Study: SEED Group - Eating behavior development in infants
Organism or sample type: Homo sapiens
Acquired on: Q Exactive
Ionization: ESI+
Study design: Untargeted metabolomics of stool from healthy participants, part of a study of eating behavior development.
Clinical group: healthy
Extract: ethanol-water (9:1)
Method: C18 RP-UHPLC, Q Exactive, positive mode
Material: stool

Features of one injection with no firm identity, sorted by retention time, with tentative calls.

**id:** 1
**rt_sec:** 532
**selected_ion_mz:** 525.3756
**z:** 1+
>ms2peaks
59.0495,6 <C3H7O+>
87.8904,1
95.0860,1 <C7H11+>
117.0905,1 <C6H13O2+>
184.8888,2
215.0537,1
227.2015,1 <C14H27O2+>
252.8770,3
453.3192,5
525.3762,100 <C28H54NaO7+ precursor>
ID: [M+Na]+ of C28H54O7; a weak lead is CCCCCCCCCCCC(=O)OCCOCCOCCOCCOC(=O)CCCCCCC or something close to it. Another ion of the same compound would help confirm this.

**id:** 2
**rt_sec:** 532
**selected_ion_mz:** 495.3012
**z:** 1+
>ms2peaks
57.0704,24 <C4H9+>
69.0701,13 <C5H9+>
71.0857,19 <C5H11+>
81.0697,13 <C6H9+>
83.0104,4
83.0854,6 <C6H11+>
85.1013,11 <C6H13+>
95.0853,7 <C7H11+>
97.1010,6 <C7H13+>
109.1009,6 <C8H13+>
434.3331,29
435.3337,6
440.8147,4
495.2987,100 <C29H45NaO3P+ precursor>
ID: C29H45NaO3P+; most likely C29H45O3P as [M+Na]+. No structure assigned. Class: Benzene and substituted derivatives. Another ion of the same compound would help confirm this.

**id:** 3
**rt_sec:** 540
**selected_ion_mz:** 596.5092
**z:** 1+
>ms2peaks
57.0703,25 <C4H9+>
71.0857,28 <C5H11+>
73.0651,6 <C4H9O+>
83.0856,5 <C6H11+>
85.1012,21 <C6H13+>
89.0597,100
97.1011,8 <C7H13+>
111.1168,6 <C8H15+>
133.0858,56
177.1121,17
236.2366,7 <C16H30N+>
264.2682,10 <C18H34N+>
265.2713,11
327.2014,7 <C14H31O8+>
ID: [M+NH4]+ of C32H66O8; a weak lead is CCCCCCCCCCCCCCCCCCOCCOCCOCCOCCOCCOCCOCCO or something close to it. Class: Organooxygen compounds.
Ranked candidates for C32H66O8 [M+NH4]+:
- CCCCCCCCCCCCCCCCCCOCCOCCOCCOCCOCCOCCOCCO, p=0.51
- something else, p=0.49

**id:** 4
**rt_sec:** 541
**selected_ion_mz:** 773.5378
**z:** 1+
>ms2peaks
57.0337,1 <C3H5O+>
57.0702,1 <C4H9+>
59.0495,13 <C3H7O+>
67.0545,1 <C5H7+>
81.0700,1 <C6H9+>
89.0598,2 <C4H9O2+>
95.0855,2 <C7H11+>
117.0908,3 <C6H13O2+>
135.1167,1 <C10H15+>
171.1383,1 <C10H19O2+>
257.2370,1
545.3286,2 <C26H50NaO10+>
629.4280,1
773.5386,100 <C40H78NaO12+ precursor>
ID: [M+Na]+ of C40H78O12; a weak lead is CCCCCCCCCCCC(=O)OCCOCCOCCOCCOCCOCCOCCOCCOCCOC(=O)CCCCCCCCC or something close to it. Another ion of the same compound would help confirm this.

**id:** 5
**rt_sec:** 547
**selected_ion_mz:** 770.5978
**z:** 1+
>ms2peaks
59.0495,11 <C3H7O+>
87.0440,9 <C4H7O2+>
89.0596,21 <C4H9O2+>
133.0856,12
339.3255,100 <C22H43O2+>
340.3290,9
ID: C40H84NO12+; most likely C40H80O12 as [M+NH4]+. No structure assigned.
Ranked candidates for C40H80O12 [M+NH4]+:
- CCCCCCCCCCCCCCCCCCCC(=O)OCCOCCOCCOCCOCCOCCOCCOCCOCCOCCO (in silico), p=0.14
- CCCCCCCCC=CCCCCCCCCOCCOCCOCCOCCOCCOCCOCCOCCOCCOCCOCCO (in silico), p=0.03
- something else, p=0.83

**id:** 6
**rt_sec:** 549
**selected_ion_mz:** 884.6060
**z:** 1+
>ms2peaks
59.0495,25 <C3H7O+>
67.0546,5 <C5H7+>
79.0545,4 <C6H7+>
81.0701,11 <C6H9+>
86.0601,100 <C4H8NO+>
89.0596,15
91.0542,4 <C7H7+>
93.0697,12 <C7H9+>
95.0855,13 <C7H11+>
107.0854,6 <C8H11+>
144.1012,6 <C7H14NO2+>
347.0935,9 <C12H20NaO10+>
365.1056,11 <C12H22NaO11+>
884.6047,21 <C46H87NNaO13+ precursor>
ID: Tentatively the lipid Hex2Cer 34:1;O2 (C46H87NO13, [M+Na]+). Another ion of the same compound would help confirm this.

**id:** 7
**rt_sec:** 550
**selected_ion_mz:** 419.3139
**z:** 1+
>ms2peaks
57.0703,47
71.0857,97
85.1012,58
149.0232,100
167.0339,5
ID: Candidate ion formulas, none certain: C26H43O4+, score 0.83. Under C26H43O4+: main product ions: 167.0339 C8H7O4+, 149.0232 C8H5O3+, 85.1012 C6H13+, 71.0857 C5H11+, 57.0703 C4H9+. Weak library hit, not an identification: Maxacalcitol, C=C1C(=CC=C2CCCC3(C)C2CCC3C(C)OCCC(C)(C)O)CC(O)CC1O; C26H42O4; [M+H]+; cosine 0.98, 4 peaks. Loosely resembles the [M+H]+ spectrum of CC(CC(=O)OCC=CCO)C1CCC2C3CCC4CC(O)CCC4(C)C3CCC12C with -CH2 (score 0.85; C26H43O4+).

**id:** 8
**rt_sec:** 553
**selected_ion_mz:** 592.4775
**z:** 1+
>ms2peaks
59.0495,100 <C3H7O+>
81.0312,10
117.0910,9 <C6H13O2+>
131.0704,53 <C6H11O3+>
143.1068,25 <C8H15O2+>
171.1377,76 <C10H19O2+>
193.1137,5
199.1695,6 <C12H23O2+>
227.1997,8 <C14H27O2+>
255.2316,85 <C16H31O2+>
256.2345,5
283.2634,27 <C18H35O2+>
397.9997,5
404.8338,5
ID: C32H66NO8+; most likely C32H62O8 as [M+NH4]+. No structure assigned. This scan alone may not settle the call.
Ranked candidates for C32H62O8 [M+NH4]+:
- CCCCCCCCCCCCCC(=O)OCCOCCOCCOCCOCCOC(=O)CCCCCCC (in silico), p=0.16
- CCCCCCCCCCCC(=O)OCCOCCOCCOCCOCCOC(=O)CCCCCCCCC, p=0.03
- something else, p=0.81

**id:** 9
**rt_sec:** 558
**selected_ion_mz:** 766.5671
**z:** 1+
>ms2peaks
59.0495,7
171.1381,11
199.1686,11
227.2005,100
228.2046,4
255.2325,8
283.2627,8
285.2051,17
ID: Low-mass fragments fit 171.1381 C10H19O2+, 59.0495 C3H7O+.

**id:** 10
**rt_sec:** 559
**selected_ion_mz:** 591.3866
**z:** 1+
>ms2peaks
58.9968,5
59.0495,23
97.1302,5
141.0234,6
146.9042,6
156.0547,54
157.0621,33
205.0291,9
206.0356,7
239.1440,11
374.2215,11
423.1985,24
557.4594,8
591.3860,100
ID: Low-mass fragments fit 156.0547 C9H6N3+, 59.0495 C3H7O+.

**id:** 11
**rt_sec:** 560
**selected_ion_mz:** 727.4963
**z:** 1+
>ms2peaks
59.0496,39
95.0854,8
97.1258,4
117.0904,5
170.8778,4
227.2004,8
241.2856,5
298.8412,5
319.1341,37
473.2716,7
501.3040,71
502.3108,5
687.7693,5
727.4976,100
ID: Low-mass fragments fit 95.0854 C7H11+, 59.0496 C3H7O+.

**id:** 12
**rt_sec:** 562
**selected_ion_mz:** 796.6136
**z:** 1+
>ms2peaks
199.1691,16 <C12H23O2+>
227.2005,100 <C14H27O2+>
228.2038,5
255.2315,14 <C16H31O2+>
ID: [M+NH4]+ of C42H82O12; a weak lead is CCCCCCCCCCCC(=O)OCCOCCOCCOCCOCCOCCOCCOCCOCCOC(=O)CCCCCCCCCCC or something close to it.
Ranked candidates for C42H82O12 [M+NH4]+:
- CCCCCCCCCCCC(=O)OCCOCCOCCOCCOCCOCCOCCOCCOCCOC(=O)CCCCCCCCCCC, p=0.59
- CCCCCCCCCCCCCC(=O)OCCOCCOCCOCCOCCOCCOCCOCCOCCOC(=O)CCCCCCCCC (in silico), p=0.03
- something else, p=0.38

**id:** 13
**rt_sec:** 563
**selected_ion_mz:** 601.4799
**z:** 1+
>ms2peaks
59.0495,26 <C3H7O+>
107.9116,4
321.2396,48 <C18H34NaO3+>
601.4797,100 <C36H66NaO5+ precursor>
ID: Tentative composition C36H66NaO5+.

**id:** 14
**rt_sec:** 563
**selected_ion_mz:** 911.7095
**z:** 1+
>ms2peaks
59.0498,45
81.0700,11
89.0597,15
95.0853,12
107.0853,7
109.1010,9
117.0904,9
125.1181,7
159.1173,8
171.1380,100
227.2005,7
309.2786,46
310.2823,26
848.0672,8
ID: Low-mass fragments fit 171.1380 C10H19O2+, 159.1173 C12H15+, 109.1010 C8H13+, 107.0853 C8H11+, 95.0853 C7H11+, 89.0597 C4H9O2+, 81.0700 C6H9+, 59.0498 C3H7O+.

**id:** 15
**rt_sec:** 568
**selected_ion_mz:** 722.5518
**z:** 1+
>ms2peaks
59.0496,72 <C3H7O+>
69.0704,9 <C5H9+>
79.1025,6
81.0313,8 <C3H6NaO+>
81.0700,8 <C6H9+>
87.0442,9 <C4H7O2+>
89.0597,11
95.0856,6 <C7H11+>
120.9986,6
194.7738,7
227.1993,8 <C14H27O2+>
459.4972,7
722.5562,100 <C40H77NNaO8+ precursor>
ID: Likely the lipid HexCer 34:1;O2 (C40H77NO8, [M+Na]+). Another ion of the same compound would help confirm this.

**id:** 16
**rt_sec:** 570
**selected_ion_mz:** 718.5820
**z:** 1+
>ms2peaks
59.0496,45 <C3H7O+>
60.0449,21 <C2H6NO+>
81.0699,13 <C6H9+>
95.0854,14 <C7H11+>
97.1015,9 <C7H13+>
266.2841,37 <C18H36N+>
272.2578,11 <C16H34NO2+>
283.2629,32 <C18H35O2+>
284.2657,36
284.2939,39 <C18H38NO+>
311.2950,47 <C20H39O2+>
312.2973,42
538.5181,100 <C34H68NO3+>
556.5285,11 <C34H70NO4+>
ID: C40H80NO9+; most likely C40H79NO9 as [M+H]+. No structure assigned.
